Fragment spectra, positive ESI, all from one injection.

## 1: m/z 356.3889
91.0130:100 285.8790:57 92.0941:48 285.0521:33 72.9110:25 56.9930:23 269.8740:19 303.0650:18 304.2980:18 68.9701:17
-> No annotation. Elutes at 3405 s.

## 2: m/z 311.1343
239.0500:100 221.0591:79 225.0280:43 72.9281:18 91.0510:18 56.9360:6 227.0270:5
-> Reads as siloxane background ion. A better scan would help confirm this. Estimated probability 0.93. Elutes at 3405 s.

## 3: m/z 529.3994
184.0970:100[C9H14NO3+] 104.1121:58 511.6910:9 511.3100:9 86.0530:4
-> Best ion formula, uncertain: C32H53N2O4+. A better scan would help confirm this. Estimated probability 0.70. Elutes at 3405 s.

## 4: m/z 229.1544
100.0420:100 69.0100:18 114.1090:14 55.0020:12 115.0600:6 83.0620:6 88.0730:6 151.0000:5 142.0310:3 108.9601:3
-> Best ion formula, uncertain: C11H21N2O3+. A better scan would help confirm this. Some main peaks are unassigned, so the spectrum may be mixed. Elutes at 3405 s.

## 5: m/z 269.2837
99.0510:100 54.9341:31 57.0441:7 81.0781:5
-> Best ion formula, uncertain: C18H37O+. A better scan would help confirm this. Some main peaks are unassigned, so the spectrum may be mixed. Elutes at 3405 s.

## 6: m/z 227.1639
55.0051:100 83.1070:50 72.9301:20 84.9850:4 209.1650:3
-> Ion formula C13H23O3+; adduct and structure open. A better scan would help confirm this. Some main peaks are unassigned, so the spectrum may be mixed. Elutes at 3405 s.

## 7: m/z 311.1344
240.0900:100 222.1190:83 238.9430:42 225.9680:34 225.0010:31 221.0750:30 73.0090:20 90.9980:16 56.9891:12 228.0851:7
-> Reads as siloxane background ion. A better scan would help confirm this. Estimated probability 0.93. Elutes at 3406 s.

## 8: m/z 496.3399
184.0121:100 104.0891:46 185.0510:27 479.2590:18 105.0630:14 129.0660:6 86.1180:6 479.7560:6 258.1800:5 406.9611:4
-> Best ion formula, uncertain: C24H51NO7P+. Estimated probability 0.85. Elutes at 3406 s.

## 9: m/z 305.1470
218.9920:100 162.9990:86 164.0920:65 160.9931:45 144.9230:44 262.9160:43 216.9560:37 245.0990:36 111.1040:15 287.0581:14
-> Best ion formula, uncertain: C14H22N2NaO4+. This ion alone may not settle the call. Some main peaks are unassigned, so the spectrum may be mixed. Elutes at 3406 s.

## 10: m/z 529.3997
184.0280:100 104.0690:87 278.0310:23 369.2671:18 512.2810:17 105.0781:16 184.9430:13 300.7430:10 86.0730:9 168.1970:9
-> Best ion formula, uncertain: C32H53N2O4+. Elutes at 3406 s.

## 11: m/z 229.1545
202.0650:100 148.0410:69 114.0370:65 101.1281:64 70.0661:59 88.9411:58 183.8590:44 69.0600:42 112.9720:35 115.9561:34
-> Best ion formula, uncertain: C11H21N2O3+. A better scan would help confirm this. Some main peaks are unassigned, so the spectrum may be mixed. Elutes at 3406 s.

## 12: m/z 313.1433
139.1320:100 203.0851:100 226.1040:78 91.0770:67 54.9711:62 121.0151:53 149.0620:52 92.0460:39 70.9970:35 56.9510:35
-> Best ion formula, uncertain: C19H21O4+. Some main peaks are unassigned, so the spectrum may be mixed. Elutes at 3407 s.

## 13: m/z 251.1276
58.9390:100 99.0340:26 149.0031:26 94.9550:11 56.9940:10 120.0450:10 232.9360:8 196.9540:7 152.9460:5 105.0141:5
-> Ion formula C14H19O4+; adduct and structure open. A better scan would help confirm this. Some main peaks are unassigned, so the spectrum may be mixed. Elutes at 3407 s.

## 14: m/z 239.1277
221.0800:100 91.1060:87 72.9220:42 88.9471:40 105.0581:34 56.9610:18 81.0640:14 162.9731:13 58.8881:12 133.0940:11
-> Best ion formula, uncertain: C13H19O4+. A better scan would help confirm this. Some main peaks are unassigned, so the spectrum may be mixed. Elutes at 3407 s.

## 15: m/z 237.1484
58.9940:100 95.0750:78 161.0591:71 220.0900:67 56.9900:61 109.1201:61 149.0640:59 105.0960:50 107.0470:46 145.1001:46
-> Best ion formula, uncertain: C14H21O3+. Some main peaks are unassigned, so the spectrum may be mixed. Elutes at 3407 s.

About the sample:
Organism: Homo sapiens
Acquired on: Orbitrap Eclipse
Method: MS/MS in quadrupole linear ion trap
Material: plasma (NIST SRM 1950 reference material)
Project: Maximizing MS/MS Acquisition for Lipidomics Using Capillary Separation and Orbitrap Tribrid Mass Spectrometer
